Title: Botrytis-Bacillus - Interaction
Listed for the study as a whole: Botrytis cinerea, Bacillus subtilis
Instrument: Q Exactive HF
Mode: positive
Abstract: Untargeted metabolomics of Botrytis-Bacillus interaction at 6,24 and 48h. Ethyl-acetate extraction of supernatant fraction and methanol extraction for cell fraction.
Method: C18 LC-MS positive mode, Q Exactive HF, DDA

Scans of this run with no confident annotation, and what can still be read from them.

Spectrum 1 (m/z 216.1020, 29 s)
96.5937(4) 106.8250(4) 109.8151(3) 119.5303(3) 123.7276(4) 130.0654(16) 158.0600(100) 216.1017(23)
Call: Main product ions: 158.0600 C10H8NO+, 130.0654 C9H8N+. C13H14NO2+; most likely C13H13NO2 as [M+H]+. No structure assigned.

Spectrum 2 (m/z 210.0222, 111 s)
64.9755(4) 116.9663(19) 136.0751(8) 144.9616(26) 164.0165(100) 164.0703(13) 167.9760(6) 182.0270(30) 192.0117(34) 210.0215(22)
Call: Assigned ions: 192.0117 C9H6NO2S+, 164.0165 C8H6NOS+. C9H8NO3S+; most likely C9H7NO3S as [M+H]+. No structure assigned.

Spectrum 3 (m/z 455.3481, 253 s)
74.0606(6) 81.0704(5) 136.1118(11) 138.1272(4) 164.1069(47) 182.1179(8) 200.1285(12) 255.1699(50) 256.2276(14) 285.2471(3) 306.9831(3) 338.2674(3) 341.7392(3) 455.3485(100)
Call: Fragments: 256.2276 C15H30NO2+, 164.1069 C10H14NO+. Composition C25H47N2O5+; not identified further.

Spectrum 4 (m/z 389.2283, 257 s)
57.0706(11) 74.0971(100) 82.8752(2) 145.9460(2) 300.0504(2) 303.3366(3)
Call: Formula candidates: C18H33N2O7+ (score 0.21, explains 52%). Fragments with one fitting formula: 74.0971 C4H12N+.

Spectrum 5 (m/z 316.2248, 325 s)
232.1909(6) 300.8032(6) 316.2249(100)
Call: Composition C18H31NNaO2+; not identified further. Another ion of the same compound would help confirm this.

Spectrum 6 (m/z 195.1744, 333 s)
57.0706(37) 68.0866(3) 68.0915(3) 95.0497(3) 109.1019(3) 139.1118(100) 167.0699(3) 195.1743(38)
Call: Peaks explained: 139.1118 C9H15O+, 57.0706 C4H9+. C13H23O+; most likely C13H22O as [M+H]+. No structure assigned.

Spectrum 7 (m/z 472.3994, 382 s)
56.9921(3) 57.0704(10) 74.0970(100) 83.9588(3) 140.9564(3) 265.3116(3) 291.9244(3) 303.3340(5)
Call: Formula candidates: C27H54NO5+ (score 0.75, explains 55%). Under C27H54NO5+: peaks explained: 74.0970 C4H12N+, 57.0704 C4H9+.

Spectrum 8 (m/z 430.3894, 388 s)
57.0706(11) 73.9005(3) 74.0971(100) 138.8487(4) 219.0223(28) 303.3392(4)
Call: Main product ions: 74.0971 C4H12N+, 57.0706 C4H9+. Tentative composition C25H52NO4+.

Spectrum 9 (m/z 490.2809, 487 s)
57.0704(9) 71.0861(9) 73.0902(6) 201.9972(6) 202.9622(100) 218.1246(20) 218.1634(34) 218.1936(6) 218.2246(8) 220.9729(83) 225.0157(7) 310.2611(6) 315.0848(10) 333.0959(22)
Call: Fragments with one fitting formula: 71.0861 C5H11+, 57.0704 C4H9+.
